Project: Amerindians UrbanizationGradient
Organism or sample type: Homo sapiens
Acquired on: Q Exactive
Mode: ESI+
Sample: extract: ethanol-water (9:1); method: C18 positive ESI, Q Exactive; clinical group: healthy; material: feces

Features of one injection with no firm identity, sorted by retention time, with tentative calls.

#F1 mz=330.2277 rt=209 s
strong (>30%): 209.1173 295.1901 [C17H27O4+]
medium (5-30%): 116.1070 130.1226 95.0855 [C7H11+] 277.1794 [C17H25O3+] 125.0597 [C7H9O2+] 127.1118 [C8H15O+] 81.0701 [C6H9+] 299.0908 123.0804 [C8H11O+] 191.1066 163.1118 [C11H15O+] 155.1066 [C9H15O2+] 121.1011 181.1223 [C11H17O2+] 93.0700 [C7H9+] 107.0856 [C8H11+] 109.1012 [C8H13+] 197.1171 [C11H17O3+] 125.0960 135.1167 99.0804 [C6H11O+] 295.2253 151.1119 [C10H15O+] 67.0546 [C5H7+] 210.1209 119.0855 [C9H11+] 97.0647 [C6H9O+] 71.0495 [C4H7O+] 259.1684 [C17H23O2+] 133.1009
weak (<5%): 149.0963 [C10H13O+] 141.0910 [C8H13O2+] 147.1165 [C11H15+] 69.0702 [C5H9+]
Annotation: Composition C17H32NO5+; not identified further.

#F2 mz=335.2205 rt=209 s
strong (>30%): 335.2204 [C20H31O4+ precursor] 277.1773 125.0960
medium (5-30%): 95.0856 [C7H11+] 93.0700 [C7H9+] 173.1175 [C9H17O3+] 81.0701 [C6H9+] 107.0855 [C8H11+] 109.1013 [C8H13+] 123.0804 [C8H11O+] 85.0649 [C5H9O+] 317.2114 [C20H29O3+] 133.1011 99.0440 [C5H7O2+] 121.1010 111.0804 [C7H11O+] 119.0856 [C9H11+] 277.1437 [C16H21O4+] 317.1739 149.0962 [C10H13O+] 135.0804 [C9H11O+] 159.1167 [C12H15+] 109.0648 [C7H9O+] 83.0856 [C6H11+] 271.0856 210.1125 135.1167 195.1376 [C12H19O2+] 151.0754 [C9H11O2+] 147.1167 [C11H15+] 137.0961 [C9H13O+] 67.0546 [C5H7+] 149.1325 [C11H17+] 151.1117 [C10H15O+] 155.1061 [C9H15O2+] 145.1009 [C11H13+]
Annotation: Composition C20H31O4+; not identified further.

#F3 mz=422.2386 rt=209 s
strong (>30%): 213.1122 [C11H17O4+] 227.1279 [C12H19O4+] 245.1382 [C12H21O5+] 231.1227 [C11H19O5+] 269.1743 [C15H25O4+] 387.2014 [C19H31O8+] 217.1072 [C10H17O5+] 175.0966 [C8H15O4+] 83.0847 [C6H11+] 125.0961 189.1122 [C9H17O4+] 143.0703 [C7H11O3+] 111.0804 [C7H11O+] 229.1435 [C12H21O4+]
medium (5-30%): 81.0691 [C6H9+] 157.0860 [C8H13O3+] 97.1012 [C7H13+] 67.0537 [C5H7+] 107.0855 [C8H11+] 109.1012 [C8H13+] 199.0963 [C10H15O4+] 149.1325 [C11H17+] 93.0689 159.1169 [C12H15+] 177.1275 [C12H17O+] 369.1911 [C19H29O7+] 69.0693 [C5H9+] 95.0856 [C7H11+] 123.0416 173.1176 [C9H17O3+] 55.0540 [C4H7+] 351.2540 277.2155 [C18H29O2+] 161.0811 [C7H13O4+] 133.1012 97.0648 [C6H9O+]
Annotation: Ion formula probably C19H36NO9+.

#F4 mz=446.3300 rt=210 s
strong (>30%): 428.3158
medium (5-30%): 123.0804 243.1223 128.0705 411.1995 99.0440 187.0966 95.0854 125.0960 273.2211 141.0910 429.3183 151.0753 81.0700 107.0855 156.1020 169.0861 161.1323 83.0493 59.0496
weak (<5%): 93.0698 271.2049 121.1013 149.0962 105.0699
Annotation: Fragments with one fitting formula: 161.1323 C12H17+, 107.0855 C8H11+, 95.0854 C7H11+, 81.0700 C6H9+, 59.0496 C3H7O+.

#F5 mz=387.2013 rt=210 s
strong (>30%): 83.0857 [C6H11+] 111.0804 [C7H11O+] 175.0966 [C8H15O4+] 143.0703 [C7H11O3+] 125.0961 69.0702 [C5H9+] 167.0704 [C9H11O3+] 213.1120 [C11H17O4+] 387.2017 [C19H31O8+ precursor] 97.1012 [C7H13+]
medium (5-30%): 55.0548 [C4H7+] 189.1121 [C9H17O4+] 157.0862 [C8H13O3+] 97.0648 [C6H9O+] 137.0597 [C8H9O2+] 107.0855 [C8H11+] 337.1070 81.0700 [C6H9+] 191.0703 [C11H11O3+] 227.1275 [C12H19O4+] 79.0544 [C6H7+] 305.0800 95.0855 [C7H11+] 93.0699 [C7H9+] 67.0546 [C5H7+] 109.1011 [C8H13+] 129.0909 [C7H13O2+] 99.0440 [C5H7O2+] 139.0754 [C8H11O2+] 319.0963 161.0810 [C7H13O4+] 351.2138 351.1234 121.1011 147.1168 [C11H15+] 125.0597 [C7H9O2+]
Annotation: C19H31O8+; most likely C19H30O8 as [M+H]+. No structure assigned.

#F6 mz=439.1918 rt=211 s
strong (>30%): 439.1911 [C20H32NaO9+ precursor]
medium (5-30%): 127.0502 209.0784 [C9H14NaO4+] 195.0629 [C8H12NaO4+] 81.0449
weak (<5%): 125.0961 81.0700 [C6H9+] 95.0856 [C7H11+] 109.1012 [C8H13+] 99.0806 [C6H11O+] 121.1013 107.0856 [C8H11+] 93.0699 [C7H9+] 293.2111 [C18H29O3+] 83.0857 [C6H11+] 149.0962 [C10H13O+] 67.0547 [C5H7+] 133.1012 97.1012 [C7H13+] 123.0804 [C8H11O+] 151.1115 [C10H15O+] 229.1434 [C12H21O4+] 99.0441 [C5H7O2+] 111.0805 [C7H11O+] 59.0496 [C3H7O+] 265.1033 [C12H18NaO5+] 119.0856 [C9H11+] 147.1167 [C11H15+] 109.0648 [C7H9O+] 135.1168 95.0491 [C6H7O+] 367.2516 403.2678 193.1208 [C10H18NaO2+] 71.0495 [C4H7O+] 69.0702 [C5H9+]
Annotation: C20H32NaO9+; most likely C20H32O9 as [M+Na]+. No structure assigned. A better scan would help confirm this.

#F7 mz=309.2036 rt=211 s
strong (>30%): 309.2020 291.1909 290.2111 163.1118 [C11H15O+] 273.1849 [C18H25O2+] 123.0805 [C8H11O+] 125.0961 107.0855 [C8H11+] 99.0441 [C5H7O2+] 95.0856 [C7H11+] 81.0701 [C6H9+] 93.0699 [C7H9+] 109.0648 [C7H9O+] 119.0855 [C9H11+] 193.1225 [C12H17O2+] 121.1012 109.1012 [C8H13+] 133.1012 183.1206 83.0493 [C5H7O+] 85.0649 [C5H9O+] 205.1224 [C13H17O2+] 99.0805 [C6H11O+] 165.0911 [C10H13O2+] 145.1013 [C11H13+] 149.0963 [C10H13O+] 135.0804 [C9H11O+] 151.1118 [C10H15O+]
medium (5-30%): 67.0546 [C5H7+] 137.0960 [C9H13O+] 71.0495 [C4H7O+] 105.0699 [C8H9+] 95.0492 [C6H7O+] 223.1328 [C13H19O3+] 153.0912 [C9H13O2+] 97.1013 [C7H13+]
Annotation: Ion formula probably C18H29O4+. A better scan would help confirm this.

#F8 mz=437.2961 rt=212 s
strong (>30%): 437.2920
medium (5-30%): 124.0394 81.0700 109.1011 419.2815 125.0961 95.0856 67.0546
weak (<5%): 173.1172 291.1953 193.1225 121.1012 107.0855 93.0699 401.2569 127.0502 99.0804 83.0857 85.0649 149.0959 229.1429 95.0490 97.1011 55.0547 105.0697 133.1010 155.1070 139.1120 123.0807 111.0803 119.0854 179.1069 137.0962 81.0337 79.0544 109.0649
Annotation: Fragments with one fitting formula: 155.1070 C9H15O2+, 127.0502 C5H7N2O2+, 119.0854 C9H11+, 109.1011 C8H13+, 107.0855 C8H11+, 105.0697 C8H9+, 97.1011 C7H13+, 95.0856 C7H11+, 93.0699 C7H9+, 83.0857 C6H11+, 81.0700 C6H9+, 79.0544 C6H7+, 67.0546 C5H7+, 55.0547 C4H7+.

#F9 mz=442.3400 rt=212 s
strong (>30%): 59.0496 [C3H7O+] 117.0910 [C6H13O2+]
medium (5-30%): 175.1331 [C9H19O3+] 57.0340 [C3H5O+] 81.0700 [C6H9+] 95.0855 [C7H11+]
weak (<5%): 233.1746 [C12H25O4+] 125.0960 107.0857 [C8H11+] 99.0805 [C6H11O+]
Annotation: [M+NH4]+ of C21H44O8, probably PPG (7), CC(O)COC(C)COC(C)COC(C)COC(C)COC(C)COC(C)CO. Likely class: Organooxygen compounds.
Chance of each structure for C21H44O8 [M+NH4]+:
  PPG (7), CC(O)COC(C)COC(C)COC(C)COC(C)COC(C)COC(C)CO: 71%
  CC(O)COCC(C)OCC(C)OCC(C)OCC(C)OCC(C)OCC(C)O: 5%
  something else: 24%

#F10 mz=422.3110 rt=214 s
strong (>30%): 269.1743 229.1434 [C12H21O4+] 227.1277 [C12H19O4+]
medium (5-30%): 81.0700 [C6H9+] 149.1324 [C11H17+] 109.1011 [C8H13+] 67.0546 [C5H7+] 177.1273 [C12H17O+] 159.1168 [C12H15+] 93.0699 [C7H9+] 351.2530 [C21H35O4+] 173.1173 [C9H17O3+] 277.2156 [C18H29O2+] 387.2011 125.0960 195.1378 [C12H19O2+] 107.0855 [C8H11+] 83.0856 [C6H11+] 95.0855 [C7H11+] 179.1430 [C12H19O+] 369.2637 [C21H37O5+] 133.1011 99.0804 [C6H11O+] 135.1167 189.1120 [C9H17O4+] 69.0702 [C5H9+] 121.1011 155.1066 [C9H15O2+] 97.1012 [C7H13+] 245.1382 111.0804 [C7H11O+] 143.0703 [C7H11O3+] 79.0544 [C6H7+] 97.0648 [C6H9O+] 199.0963 [C10H15O4+] 161.1325 [C12H17+]
Annotation: Composition C21H44NO7+; not identified further. Likely class: Fatty Acyls.

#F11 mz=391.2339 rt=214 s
strong (>30%): 83.0857 [C6H11+] 373.2223 [C19H33O7+] 125.0961 245.1380 [C12H21O5+] 97.1012 [C7H13+] 175.0965 [C8H15O4+] 111.0804 [C7H11O+] 189.1120 [C9H17O4+] 55.0547 [C4H7+]
medium (5-30%): 227.1278 [C12H19O4+] 213.1121 [C11H17O4+] 231.1225 [C11H19O5+] 217.1435 [C11H21O4+] 129.0910 [C7H13O2+] 355.2115 [C19H31O6+] 157.0860 [C8H13O3+] 203.1276 [C10H19O4+] 107.0855 [C8H11+] 149.0233 [C8H5O3+] 69.0702 [C5H9+] 67.0546 [C5H7+] 79.0544 [C6H7+] 139.0752 [C8H11O2+] 143.1065 [C8H15O2+] 93.0699 [C7H9+] 171.1016 [C9H15O3+] 81.0701 [C6H9+] 374.2261 199.1327 [C11H19O3+] 153.0911 [C9H13O2+] 57.0340 [C3H5O+]
weak (<5%): 95.0856 [C7H11+] 355.2617 135.0803 [C9H11O+] 69.0338 [C4H5O+]
Annotation: Ion formula probably C19H35O8+.

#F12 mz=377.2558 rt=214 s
strong (>30%): 125.0961 217.1436 [C11H21O4+] 97.1012 [C7H13+] 359.2432 [C19H35O6+] 107.0855 [C8H11+] 55.0548 [C4H7+]
medium (5-30%): 83.0857 [C6H11+] 143.1067 [C8H15O2+] 79.0545 [C6H7+] 81.0701 [C6H9+] 67.0546 [C5H7+] 69.0703 [C5H9+] 199.1326 [C11H19O3+] 95.0855 [C7H11+] 69.0338 [C4H5O+] 153.0911 [C9H13O2+] 127.1117 [C8H15O+] 57.0340 [C3H5O+] 93.0699 [C7H9+] 83.0493 [C5H7O+]
weak (<5%): 111.0804 [C7H11O+] 109.1012 [C8H13+] 123.0804 [C8H11O+] 360.2473 267.1954 [C16H27O3+] 121.1011 99.0440 [C5H7O2+] 218.1471
Annotation: Ion formula probably C19H37O7+.

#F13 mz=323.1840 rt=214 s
strong (>30%): 289.1795 95.0856 [C7H11+] 123.0804 [C8H11O+] 307.1898 81.0700 [C6H9+] 137.0961 [C9H13O+] 107.0855 [C8H11+] 93.0699 [C7H9+] 135.0804 [C9H11O+] 109.1012 [C8H13+] 271.1689 109.0649 [C7H9O+] 99.0805 [C6H11O+] 121.0648 [C8H9O+] 97.0648 [C6H9O+] 125.0961 99.0442 [C5H7O2+] 119.0855 [C9H11+] 151.0754 [C9H11O2+] 163.1119 [C11H15O+] 153.0910 [C9H13O2+] 165.0910 [C10H13O2+]
medium (5-30%): 150.0912 191.1066 [C12H15O2+] 67.0546 [C5H7+] 121.1012 139.0753 [C8H11O2+] 69.0702 [C5H9+] 71.0858 [C5H11+] 133.1010 145.1010 [C11H13+] 141.0909 [C8H13O2+] 147.1167 [C11H15+] 111.0805 [C7H11O+] 149.0962 [C10H13O+] 83.0857 [C6H11+]
Annotation: Ion formula probably C18H27O5+. A better scan would help confirm this.

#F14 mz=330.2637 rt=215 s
strong (>30%): 144.1383 [C8H18NO+] 184.1332 [C10H18NO2+] 209.1173
medium (5-30%): 202.1437 [C10H20NO3+] 295.1899 295.2264 [C18H31O3+] 109.1013 [C8H13+] 81.0700 [C6H9+] 95.0855 [C7H11+] 67.0546 [C5H7+] 166.1227 [C10H16NO+] 222.1196 330.2639 [C18H36NO4+ precursor] 121.1012 277.1799 83.0857 [C6H11+] 125.0960 93.0699 [C7H9+] 107.0856 [C8H11+] 312.2527 [C18H34NO3+] 130.1227 [C7H16NO+] 71.0494 [C4H7O+] 127.1117 [C8H15O+] 97.1012 [C7H13+] 69.0702 [C5H9+] 55.0547 [C4H7+] 139.1117 [C9H15O+] 155.1068 [C9H15O2+] 123.0805 [C8H11O+] 142.1590 [C9H20N+] 99.0805 [C6H11O+] 191.1069
weak (<5%): 213.1135 135.1168 277.2159 [C18H29O2+] 163.1118 [C11H15O+]
Annotation: Ion formula probably C18H36NO4+.

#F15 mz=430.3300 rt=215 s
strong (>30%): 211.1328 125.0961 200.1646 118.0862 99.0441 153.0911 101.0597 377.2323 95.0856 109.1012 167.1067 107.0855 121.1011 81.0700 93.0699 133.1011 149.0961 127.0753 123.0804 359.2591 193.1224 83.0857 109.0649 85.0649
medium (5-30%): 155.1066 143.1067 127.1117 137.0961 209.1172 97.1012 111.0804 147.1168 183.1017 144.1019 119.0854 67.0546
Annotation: Candidate ion formulas, none certain: C27H44NO3+, score 0.57. Assuming C27H44NO3+: assigned ions: 359.2591 C23H35O3+, 211.1328 C12H19O3+, 209.1172 C12H17O3+, 200.1646 C11H22NO2+, 193.1224 C12H17O2+, 183.1017 C10H15O3+, 167.1067 C10H15O2+, 155.1066 C9H15O2+, 153.0911 C9H13O2+, 149.0961 C10H13O+, 147.1168 C11H15+, 144.1019 C7H14NO2+, 143.1067 C8H15O2+, 137.0961 C9H13O+, 127.1117 C8H15O+, 127.0753 C7H11O2+, 123.0804 C8H11O+, 119.0854 C9H11+, 118.0862 C5H12NO2+, 111.0804 C7H11O+, 109.1012 C8H13+, 109.0649 C7H9O+, 107.0855 C8H11+, 101.0597 C5H9O2+, 99.0441 C5H7O2+, 97.1012 C7H13+, 95.0856 C7H11+, 93.0699 C7H9+, 85.0649 C5H9O+, 83.0857 C6H11+, 81.0700 C6H9+, 67.0546 C5H7+.

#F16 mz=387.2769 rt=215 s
strong (>30%): 125.0961 277.2157 [C18H29O2+] 81.0701 [C6H9+] 109.1012 [C8H13+] 69.0702 [C5H9+] 97.1012 [C7H13+] 143.0703 [C7H11O3+] 107.0856 [C8H11+] 83.0857 [C6H11+] 67.0546 [C5H7+] 351.2167 95.0856 [C7H11+] 167.0703 [C9H11O3+] 93.0699 [C7H9+] 121.1012 369.2654 [C21H37O5+] 189.1120 [C9H17O4+] 79.0544 [C6H7+] 137.0597 [C8H9O2+] 97.0649 [C6H9O+] 147.1169 [C11H15+] 229.1433 [C12H21O4+] 135.1167 119.0856 [C9H11+] 165.1275 [C11H17O+] 227.1278 [C12H19O4+] 55.0547 [C4H7+] 111.0805 [C7H11O+] 351.2541 [C21H35O4+] 133.1010 139.1117 [C9H15O+] 99.0805 [C6H11O+] 352.2201
medium (5-30%): 149.0962 [C10H13O+] 137.0961 [C9H13O+] 337.1069
Annotation: C21H39O6+; most likely C21H38O6 as [M+H]+. No structure assigned.
